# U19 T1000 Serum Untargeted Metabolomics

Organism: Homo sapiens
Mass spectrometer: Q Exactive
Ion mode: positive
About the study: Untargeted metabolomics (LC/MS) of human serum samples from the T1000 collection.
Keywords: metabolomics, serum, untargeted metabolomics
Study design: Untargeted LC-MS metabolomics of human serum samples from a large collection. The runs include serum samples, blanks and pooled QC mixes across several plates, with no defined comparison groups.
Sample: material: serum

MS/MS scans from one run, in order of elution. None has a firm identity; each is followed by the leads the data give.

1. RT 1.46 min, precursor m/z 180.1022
180.1022:6[C10H14NO2+ precursor] 157.9741:5 150.0635:5 149.0600:54[C9H9O2+ (loss of CH5N)] 139.9636:10 129.9793:7 124.0510:4 112.9670:4 111.9686:43 106.0371:3 105.0337:18[C7H5O+ (loss of C3H9NO)] 84.9599:3 70.9422:3 58.0657:100[C3H8N+ (loss of C7H6O2)]
Best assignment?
C10H14NO2+; most likely C10H13NO2 as [M+H]+. No structure assigned. Class: Benzene and substituted derivatives. (p = 0.88).
Ranked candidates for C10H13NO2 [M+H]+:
- 2-(methylamino)ethyl benzoate, CNCCOC(=O)c1ccccc1: 9%
- N-(2-hydroxyethyl)-N-methylbenzamide, CN(CCO)C(=O)c1ccccc1: 5%
- none of these: 86%

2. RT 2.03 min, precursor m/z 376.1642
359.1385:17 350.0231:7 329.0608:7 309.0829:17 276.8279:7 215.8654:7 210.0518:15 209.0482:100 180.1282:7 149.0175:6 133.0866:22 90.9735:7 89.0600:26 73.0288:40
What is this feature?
Mass differences fit NH3 to 359.1385. Low-mass fragments fit 133.0866 C6H13O3+, 89.0600 C4H9O2+, 73.0288 C3H5O2+. Possible markers: 133.0866 (polyethylene glycol unit), 89.0600 (polyethylene glycol unit).

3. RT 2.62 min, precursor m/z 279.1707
279.1707:5[C15H23N2O3+ precursor] 234.9617:3 216.9508:5 204.0442:3 166.0868:4 132.1022:3 121.0844:6 120.0810:100[C8H10N+ (loss of C7H13NO3)] 90.9768:2 87.1000:3 86.0966:39[C5H12N+ (loss of C10H11NO3)] 82.9451:5 80.9481:11 59.0497:4[C3H7O+]
What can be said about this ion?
Tentatively H-Phe-Leu-OH, CC(C)CC(NC(=O)C(N)Cc1ccccc1)C(=O)O or a related isomer (C15H22N2O3, [M+H]+). Class: Carboxylic acids and derivatives. (p = 0.53)

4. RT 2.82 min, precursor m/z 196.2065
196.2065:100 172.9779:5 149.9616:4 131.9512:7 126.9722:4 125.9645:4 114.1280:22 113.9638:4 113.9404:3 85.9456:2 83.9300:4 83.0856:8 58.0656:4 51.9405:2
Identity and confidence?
[M+H]+ of C13H25N, probably N,N-Dicyclohexylmethylamine, CN(C1CCCCC1)C1CCCCC1.

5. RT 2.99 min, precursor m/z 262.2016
222.0272:5 199.1334:16[C11H19O3+ (loss of C2H9NO)] 182.1257:7 181.1229:32[C11H17O2+ (loss of C2H11NO2)] 143.0704:13[C7H11O3+ (loss of C6H17NO)] 127.0757:7[C7H11O2+ (loss of C6H17NO2)] 125.0963:23[C8H13O+ (loss of C5H15NO3)] 113.0599:100[C6H9O2+ (loss of C7H19NO2)] 106.8738:6 99.0806:9[C6H11O+ (loss of C7H17NO3)] 90.9767:29 81.0701:10[C6H9+ (loss of C7H19NO4)] 80.9481:9 72.9458:5
What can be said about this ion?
Ion formula probably C13H28NO4+. (p = 0.82)

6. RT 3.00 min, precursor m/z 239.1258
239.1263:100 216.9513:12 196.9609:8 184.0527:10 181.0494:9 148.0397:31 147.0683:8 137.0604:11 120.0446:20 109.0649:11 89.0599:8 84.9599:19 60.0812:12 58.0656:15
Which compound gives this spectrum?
Composition C11H20NaO4+; not identified further. This ion alone may not settle the call.

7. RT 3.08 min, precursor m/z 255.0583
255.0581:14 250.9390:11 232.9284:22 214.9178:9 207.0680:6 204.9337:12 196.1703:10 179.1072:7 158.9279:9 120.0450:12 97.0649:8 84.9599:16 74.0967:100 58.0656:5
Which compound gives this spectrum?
Low-mass fragments fit 58.0656 C3H8N+.

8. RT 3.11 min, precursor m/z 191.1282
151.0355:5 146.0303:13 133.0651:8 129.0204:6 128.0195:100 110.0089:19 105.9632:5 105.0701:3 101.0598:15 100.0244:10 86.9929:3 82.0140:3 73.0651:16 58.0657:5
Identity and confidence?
Ion formula probably C9H19O4+. The call may need more than this one scan. Some main peaks are unassigned, so the spectrum may be mixed.

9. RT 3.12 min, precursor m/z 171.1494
171.1492:18[C9H19N2O+ precursor] 148.9772:8 142.1467:31 130.9668:7 128.1436:4[C8H18N+ (loss of HNCO)] 113.1074:9[C6H13N2+ (loss of C3H6O)] 101.1155:7 100.1121:100[C6H14N+ (loss of C3H5NO)] 89.0710:15[C3H9N2O+ (loss of C6H10)] 88.9527:21 86.0965:4[C5H12N+ (loss of C4H7NO)] 83.0857:3 72.0811:11[C4H10N+ (loss of C5H9NO)] 72.0447:10[C3H6NO+ (loss of C6H13N)]
Annotation?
C9H19N2O+; most likely C9H18N2O as [M+H]+. No structure assigned. (p = 0.82)

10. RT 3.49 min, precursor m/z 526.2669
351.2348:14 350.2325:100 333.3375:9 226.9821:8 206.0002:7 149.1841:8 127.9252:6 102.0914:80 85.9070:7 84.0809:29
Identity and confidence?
Low-mass fragments fit 102.0914 C5H12NO+, 84.0809 C5H10N+. Possible markers: 84.0809 (lysine or pipecolate immonium).

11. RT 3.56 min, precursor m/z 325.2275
325.2278:33[C21H29N2O+ precursor] 234.1684:7 233.1651:28[C14H21N2O+ (loss of C7H8)] 133.0862:3 92.0576:4 91.0543:51[C7H7+ benzyl/tropylium] 90.9769:4 89.0599:6 87.1001:4 86.0966:100[C5H12N+] 84.0810:13[C5H10N+] 80.9481:4 59.0496:11[C3H7O+] 57.0704:3
Identity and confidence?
[M]+ of C21H29N2O, probably Denatonium, CC[N+](CC)(CC(=O)Nc1c(C)cccc1C)Cc1ccccc1. Class: Carboxylic acids and derivatives. (p = 0.88).
Ranked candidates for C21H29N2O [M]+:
- Denatonium, CC[N+](CC)(CC(=O)Nc1c(C)cccc1C)Cc1ccccc1: 88%
- none of these: 12%

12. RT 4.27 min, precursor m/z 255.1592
255.1569:40[C14H23O4+ precursor] 250.9388:11 232.9281:16 212.2374:13 195.1386:51[C12H19O2+ (loss of C2H4O2)] 167.0856:100[C13H11+ (loss of CH12O4)] 158.9280:16 139.0756:12[C8H11O2+ (loss of C6H12O2)] 128.9535:11 109.1014:15[C8H13+ (loss of C6H10O4)] 84.9598:14 83.0857:15[C6H11+ (loss of C8H12O4)] 81.0701:10[C6H9+ (loss of C8H14O4)] 69.0702:16[C5H9+ (loss of C9H14O4)]
What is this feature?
Ion formula probably C14H23O4+. The call may need more than this one scan. (p = 0.78)

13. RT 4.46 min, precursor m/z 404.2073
336.8516:6 327.2643:6 297.3549:5 205.9458:6 147.0656:7[C6H11O4+] 121.0650:45[C8H9O+] 120.9862:5 106.0734:10 105.0701:100[C8H9+] 104.9915:5 93.0699:8[C7H9+] 90.9766:14 80.9481:8 69.0339:10[C4H5O+]
Identity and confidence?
[M+NH4]+ of C22H26O6; best candidate, uncertain: Cc1ccc(C2OC3COC(c4ccc(C)cc4)OC3C(C(O)CO)O2)cc1. (p = 0.61).
Ranked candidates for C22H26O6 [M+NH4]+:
- Cc1ccc(C2OC3COC(c4ccc(C)cc4)OC3C(C(O)CO)O2)cc1: 61%
- none of these: 39%

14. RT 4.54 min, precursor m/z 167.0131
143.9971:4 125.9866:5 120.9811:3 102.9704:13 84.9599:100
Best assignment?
Reads as inorganic or metal-containing ion. (p = 0.80)

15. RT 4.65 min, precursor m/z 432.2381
199.1332:36[C11H19O3+] 185.1176:12[C10H17O3+] 181.1226:62[C11H17O2+] 167.1067:15[C10H15O2+] 143.0707:25[C7H11O3+] 135.0808:28[C9H11O+] 125.0964:27[C8H13O+] 119.0858:100[C9H11+] 111.0806:12[C7H11O+] 107.0856:15[C8H11+] 91.8928:13 91.8903:14 90.9767:36 69.0338:15[C4H5O+]
Annotation?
Ion formula probably C24H34NO6+. (p = 0.54)

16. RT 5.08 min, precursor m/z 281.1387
240.2681:14 219.1744:20 216.9507:9 134.0683:8 133.0651:100[C9H9O+ (loss of C6H12O4)] 116.0530:6 97.1012:8[C7H13+ (loss of C8H8O5)] 95.0855:5[C7H11+ (loss of C8H10O5)] 83.0857:11[C6H11+ (loss of C9H10O5)] 82.9451:22 80.9481:6 69.0702:13[C5H9+] 60.0449:9 57.0703:6[C4H9+]
Annotation?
C15H21O5+; most likely C15H20O5 as [M+H]+. No structure assigned. (p = 0.70)

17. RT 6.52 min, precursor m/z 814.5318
217.1436:8[C11H21O4+] 200.1366:7 199.1333:68[C11H19O3+] 185.1175:18[C10H17O3+] 182.1261:10 181.1225:100[C11H17O2+] 167.1069:24[C10H15O2+] 143.0706:16[C7H11O3+] 139.1119:8[C9H15O+] 125.0964:40[C8H13O+] 121.1013:8[C9H13+] 111.0806:8[C7H11O+] 107.0856:14[C8H11+] 81.0701:16[C6H9+]
Annotation?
Tentatively CCC(O)CC1CCC(C(C)C(=O)OC(CC)CC2CCC(C(C)C(=O)OC(C)CC3CCC(C(C)C(=O)OC(CC)CC4CCC(C(C)C(=O)O)O4)O3)O2)O1 or a related isomer (C43H72O13, [M+NH4]+). Class: Carboxylic acids and derivatives. (p = 0.52)

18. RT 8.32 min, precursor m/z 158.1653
158.1653:8[C8H20N3+ precursor] 141.1391:29[C8H17N2+ (loss of NH3)] 131.9747:18 128.9510:8 117.9598:26 115.1232:14[C6H15N2+ (loss of C2H5N)] 114.0916:10 113.9640:24 98.0966:83[C6H12N+ (loss of C2H8N2)] 90.9768:41 76.9333:8 72.0811:100[C4H10N+ (loss of C4H10N2)] 70.0655:28[C4H8N+ (loss of C4H12N2)] 55.9349:8
Best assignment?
C8H20N3+; most likely C8H19N3 as [M+H]+. No structure assigned. (p = 0.80).
Ranked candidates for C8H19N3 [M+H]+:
- 1,4,7-Triazacycloundecane, C1CCNCCNCCNC1: 16%
- 1,4,8-triazacycloundecane, C1CNCCCNCCNC1: 4%
- none of these: 80%

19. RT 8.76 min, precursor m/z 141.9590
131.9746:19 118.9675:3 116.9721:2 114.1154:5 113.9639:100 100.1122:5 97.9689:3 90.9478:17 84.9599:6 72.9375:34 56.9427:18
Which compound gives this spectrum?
Reads as inorganic or metal-containing ion. (p = 0.80)
